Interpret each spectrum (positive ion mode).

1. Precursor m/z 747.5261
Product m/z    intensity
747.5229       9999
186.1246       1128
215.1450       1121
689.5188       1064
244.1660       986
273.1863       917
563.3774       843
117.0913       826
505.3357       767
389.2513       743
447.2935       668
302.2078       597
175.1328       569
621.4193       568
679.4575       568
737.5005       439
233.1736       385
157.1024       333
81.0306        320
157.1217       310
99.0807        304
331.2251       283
Low-mass fragments fit 117.0913 C6H13O2+, 99.0807 C6H11O+. Retention 489 s.

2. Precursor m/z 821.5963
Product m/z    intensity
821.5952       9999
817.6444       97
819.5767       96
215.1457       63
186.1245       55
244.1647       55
Best ion formula, uncertain: C42H86NaO13+. This ion alone may not settle the call. Retention 490 s.

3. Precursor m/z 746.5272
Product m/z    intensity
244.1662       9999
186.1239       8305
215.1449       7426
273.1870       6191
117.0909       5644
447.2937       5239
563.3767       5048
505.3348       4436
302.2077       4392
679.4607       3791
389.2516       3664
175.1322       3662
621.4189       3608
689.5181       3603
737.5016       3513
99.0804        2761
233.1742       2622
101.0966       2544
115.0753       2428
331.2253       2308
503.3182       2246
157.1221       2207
Low-mass fragments fit 157.1221 C9H17O2+, 117.0909 C6H13O2+, 115.0753 C6H11O2+, 101.0966 C6H13O+, 99.0804 C6H11O+. Retention 491 s.

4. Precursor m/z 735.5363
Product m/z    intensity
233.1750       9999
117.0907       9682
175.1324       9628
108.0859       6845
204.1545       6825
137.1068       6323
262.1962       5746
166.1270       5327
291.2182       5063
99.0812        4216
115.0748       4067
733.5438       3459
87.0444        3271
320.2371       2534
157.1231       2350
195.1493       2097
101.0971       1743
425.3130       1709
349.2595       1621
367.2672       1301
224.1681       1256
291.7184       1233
Low-mass fragments fit 137.1068 C8H13N2+, 117.0907 C6H13O2+, 87.0444 C4H7O2+. Retention 490 s.

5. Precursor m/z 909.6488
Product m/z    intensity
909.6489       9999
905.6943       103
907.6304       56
Best ion formula, uncertain: C46H94NaO15+. This ion alone may not settle the call. Retention 490 s.

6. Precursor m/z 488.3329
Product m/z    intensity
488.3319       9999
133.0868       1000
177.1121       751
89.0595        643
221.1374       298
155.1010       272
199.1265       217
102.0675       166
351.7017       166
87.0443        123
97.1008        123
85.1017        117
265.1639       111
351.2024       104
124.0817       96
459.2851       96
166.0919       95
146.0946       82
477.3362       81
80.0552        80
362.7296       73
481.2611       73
Low-mass fragments fit 97.1008 C7H13+, 89.0595 C4H9O2+, 87.0443 C4H7O2+, 85.1017 C6H13+. Often a marker: 89.0595 (polyethylene glycol unit); isomers are possible. Retention 488 s.

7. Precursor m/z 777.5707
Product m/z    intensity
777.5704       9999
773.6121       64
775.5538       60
Best ion formula, uncertain: C40H82NaO12+. This ion alone may not settle the call. Retention 492 s.

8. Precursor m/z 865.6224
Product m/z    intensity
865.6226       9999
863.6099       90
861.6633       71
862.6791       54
Best ion formula, uncertain: C44H90NaO14+. This ion alone may not settle the call. Retention 491 s.
